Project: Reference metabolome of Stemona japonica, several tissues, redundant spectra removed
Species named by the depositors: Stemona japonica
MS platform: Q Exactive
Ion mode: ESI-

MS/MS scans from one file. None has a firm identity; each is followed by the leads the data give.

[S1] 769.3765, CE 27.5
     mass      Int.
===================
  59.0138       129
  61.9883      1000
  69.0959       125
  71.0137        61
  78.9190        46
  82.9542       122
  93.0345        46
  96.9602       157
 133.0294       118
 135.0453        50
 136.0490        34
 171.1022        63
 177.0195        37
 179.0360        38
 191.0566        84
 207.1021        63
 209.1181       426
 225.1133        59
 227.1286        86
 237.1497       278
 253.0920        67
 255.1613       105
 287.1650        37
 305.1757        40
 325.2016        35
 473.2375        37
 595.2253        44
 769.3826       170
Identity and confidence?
Low-mass fragments fit 71.0137 C3H3O2-, 59.0138 C2H3O2-.

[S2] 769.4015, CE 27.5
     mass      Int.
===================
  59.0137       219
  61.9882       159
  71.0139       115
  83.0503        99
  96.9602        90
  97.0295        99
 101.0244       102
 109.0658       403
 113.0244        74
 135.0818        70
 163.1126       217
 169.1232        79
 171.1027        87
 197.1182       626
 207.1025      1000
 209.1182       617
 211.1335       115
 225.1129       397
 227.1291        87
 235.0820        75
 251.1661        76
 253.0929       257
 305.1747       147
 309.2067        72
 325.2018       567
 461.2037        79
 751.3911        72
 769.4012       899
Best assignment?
Low-mass fragments fit 171.1027 C9H15O3-, 169.1232 C10H17O2-, 163.1126 C11H15O-, 135.0818 C9H11O-, 113.0244 C5H5O3-, 109.0658 C7H9O-, 101.0244 C4H5O3-, 97.0295 C5H5O2-, 83.0503 C5H7O-, 71.0139 C3H3O2-, 59.0137 C2H3O2-.

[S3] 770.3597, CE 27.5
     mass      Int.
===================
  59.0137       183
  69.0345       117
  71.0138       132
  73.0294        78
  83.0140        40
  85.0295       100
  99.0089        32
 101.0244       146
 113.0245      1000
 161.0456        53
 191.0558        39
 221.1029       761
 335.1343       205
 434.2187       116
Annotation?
Low-mass fragments fit 161.0456 C6H9O5-, 113.0245 C5H5O3-, 101.0244 C4H5O3-, 85.0295 C4H5O2-, 73.0294 C3H5O2-, 71.0138 C3H3O2-, 69.0345 C4H5O-, 59.0137 C2H3O2-. Commonly read as 113.0245 (hexuronic acid or hexose fragment), though other structures fit.

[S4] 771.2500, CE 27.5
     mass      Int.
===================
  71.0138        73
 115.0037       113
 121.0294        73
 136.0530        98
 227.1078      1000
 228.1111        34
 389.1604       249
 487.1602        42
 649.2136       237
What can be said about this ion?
Low-mass fragments fit 115.0037 C4H3O4-, 71.0138 C3H3O2-.

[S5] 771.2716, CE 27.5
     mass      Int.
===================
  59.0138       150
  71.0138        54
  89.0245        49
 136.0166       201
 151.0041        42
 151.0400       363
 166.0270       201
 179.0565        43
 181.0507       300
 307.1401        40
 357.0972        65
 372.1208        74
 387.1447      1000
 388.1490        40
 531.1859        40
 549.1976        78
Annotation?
[M+CH3COO]- of C33H44O17; a weak lead is COc1ccc(C2OCC3C(c4cc(OC)c(OC5OC(CO)C(O)C(O)C5O)c(OC)c4)OCC23)cc1OC1OC(CO)C(O)C(O)C1O or something close to it. Likely class: Lignan glycosides. (p = 0.51).
Structure candidates for C33H44O17 [M+CH3COO]-, most likely first: 0.20 Medioresinol Di-O-, COc1cc(C2OCC3C(c4cc(OC)c(OC5OC(CO)C(O)C(O)C5O)c(OC)c4)OCC23)ccc1OC1OC(CO)C(O)C(O)C1O; 0.07 COc1ccc(C2OCC3C(c4cc(OC)c(OC5OC(CO)C(O)C(O)C5O)c(OC)c4)OCC23)cc1OC1OC(CO)C(O)C(O)C1O; 0.73 something else
Peak assignments: 549.1976 C27H33O12-; 531.1859 C27H31O11-; 387.1447 C21H23O7-; 357.0972 C19H17O7-; 307.1401 C13H23O8-; 181.0507 C9H9O4-; 179.0565 C6H11O6-; 166.0270 C8H6O4-•; 151.0400 C8H7O3-; 136.0166 C7H4O3-•; 89.0245 C3H5O3-; 71.0138 C3H3O2-; 59.0138 C2H3O2-

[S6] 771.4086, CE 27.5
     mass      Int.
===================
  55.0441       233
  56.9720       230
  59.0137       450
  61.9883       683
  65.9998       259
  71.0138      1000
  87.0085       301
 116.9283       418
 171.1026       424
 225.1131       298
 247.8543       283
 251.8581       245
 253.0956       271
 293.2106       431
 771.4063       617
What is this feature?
Low-mass fragments fit 171.1026 C9H15O3-, 87.0085 C3H3O3-, 71.0138 C3H3O2-, 59.0137 C2H3O2-.

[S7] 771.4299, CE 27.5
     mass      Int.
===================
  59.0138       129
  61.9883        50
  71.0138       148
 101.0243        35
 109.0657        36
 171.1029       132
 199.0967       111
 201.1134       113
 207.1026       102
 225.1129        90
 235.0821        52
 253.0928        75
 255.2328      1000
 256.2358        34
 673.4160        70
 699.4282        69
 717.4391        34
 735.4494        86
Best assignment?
Low-mass fragments fit 171.1029 C9H15O3-, 71.0138 C3H3O2-, 59.0138 C2H3O2-.

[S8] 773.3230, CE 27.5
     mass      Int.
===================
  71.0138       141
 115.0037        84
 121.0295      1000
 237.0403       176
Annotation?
Low-mass fragments fit 115.0037 C4H3O4-, 71.0138 C3H3O2-.
